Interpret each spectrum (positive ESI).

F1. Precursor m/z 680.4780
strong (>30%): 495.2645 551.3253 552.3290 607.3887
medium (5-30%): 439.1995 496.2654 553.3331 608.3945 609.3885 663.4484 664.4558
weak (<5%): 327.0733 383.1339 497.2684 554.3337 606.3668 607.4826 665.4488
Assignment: [M+NH4]+ of C42H63O4P, probably Tris(2,4-di-tert-butylphenyl)phosphate, CC(C)(C)c1ccc(OP(=O)(Oc2ccc(C(C)(C)C)cc2C(C)(C)C)Oc2ccc(C(C)(C)C)cc2C(C)(C)C)c(C(C)(C)C)c1. Class: Organic phosphoric acids and derivatives. Eluted at 11.3 min.
Annotated peaks: 607.3887 = C38H56O4P+ (C4H11N lost); 551.3253 = C34H48O4P+ (C8H19N lost); 495.2645 = C30H40O4P+ (C12H27N lost)
Possible structures for C42H63O4P [M+NH4]+ (probability): Tris(2,4-di-tert-butylphenyl)phosphate, CC(C)(C)c1ccc(OP(=O)(Oc2ccc(C(C)(C)C)cc2C(C)(C)C)Oc2ccc(C(C)(C)C)cc2C(C)(C)C)c(C(C)(C)C)c1 0.80; none of these 0.20

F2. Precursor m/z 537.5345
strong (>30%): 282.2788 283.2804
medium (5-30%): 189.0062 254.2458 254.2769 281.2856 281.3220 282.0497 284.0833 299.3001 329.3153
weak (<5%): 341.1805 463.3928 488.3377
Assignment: The ion is C34H69N2O2+. This scan alone may not settle the call. Eluted at 11.4 min.
Annotated peaks: 329.3153 = C19H41N2O2+; 282.2788 = C18H36NO+
Possible structures for C34H68N2O2 [M+H]+ (probability): N-[2-(hexadecanoylamino)ethyl]hexadecanamide, CCCCCCCCCCCCCCCC(=O)NCCNC(=O)CCCCCCCCCCCCCCC 0.28; 2-hexyl-N-[2-(2-hexyldecanoylamino)ethyl]decanamide, CCCCCCCCC(CCCCCC)C(=O)NCCNC(=O)C(CCCCCC)CCCCCCCC 0.06; none of these 0.66

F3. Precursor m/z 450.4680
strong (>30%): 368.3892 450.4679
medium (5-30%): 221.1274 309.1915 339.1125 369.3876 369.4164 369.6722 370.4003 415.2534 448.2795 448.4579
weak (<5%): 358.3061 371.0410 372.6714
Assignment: Ion C30H60NO+, likely [M+H]+ of C30H59NO; structure open. This scan alone may not settle the call. Eluted at 11.6 min.
Annotated peaks: 450.4679 = C30H60NO+ (precursor); 368.3892 = C24H50NO+ (C6H10 lost)

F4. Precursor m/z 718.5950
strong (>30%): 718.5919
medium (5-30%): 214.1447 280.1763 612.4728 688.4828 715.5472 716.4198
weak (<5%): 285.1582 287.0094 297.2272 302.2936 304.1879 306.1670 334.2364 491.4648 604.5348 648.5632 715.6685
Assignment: The ion is C42H81NNaO6+. This ion alone may not settle the call. Eluted at 11.7 min.

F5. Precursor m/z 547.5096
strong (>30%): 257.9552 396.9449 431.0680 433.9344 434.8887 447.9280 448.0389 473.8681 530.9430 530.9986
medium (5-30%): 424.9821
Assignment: Reads as inorganic or metal-containing ion. Eluted at 12.9 min.

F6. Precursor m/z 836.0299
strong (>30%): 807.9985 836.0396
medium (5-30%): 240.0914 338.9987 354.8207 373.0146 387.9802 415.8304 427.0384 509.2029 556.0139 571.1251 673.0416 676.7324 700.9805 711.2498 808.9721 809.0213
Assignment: Losses from the precursor: HCN to 809.0213, C2H4 to 807.9985. No confident formula. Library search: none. Eluted at 14.0 min.

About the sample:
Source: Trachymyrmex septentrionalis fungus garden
Instrument: maXis
Extract: dichloromethane/methanol
Method: C18 reversed phase, ESI, maXis Q-TOF
Material: fungus garden
Title: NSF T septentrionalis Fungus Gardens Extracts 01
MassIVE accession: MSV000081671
